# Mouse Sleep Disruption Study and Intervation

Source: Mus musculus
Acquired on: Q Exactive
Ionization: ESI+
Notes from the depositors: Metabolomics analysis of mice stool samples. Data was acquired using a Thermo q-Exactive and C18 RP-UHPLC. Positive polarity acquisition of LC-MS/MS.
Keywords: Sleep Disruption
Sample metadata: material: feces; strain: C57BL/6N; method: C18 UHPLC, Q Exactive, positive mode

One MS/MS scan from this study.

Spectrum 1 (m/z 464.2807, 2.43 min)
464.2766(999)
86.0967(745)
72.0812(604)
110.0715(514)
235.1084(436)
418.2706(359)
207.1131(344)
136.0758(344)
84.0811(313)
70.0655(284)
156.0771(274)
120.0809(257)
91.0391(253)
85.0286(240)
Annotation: Low-mass fragments fit 120.0809 C8H10N+, 91.0391 C3H7O3+, 86.0967 C5H12N+, 85.0286 C4H5O2+, 84.0811 C5H10N+, 72.0812 C4H10N+, 70.0655 C4H8N+.
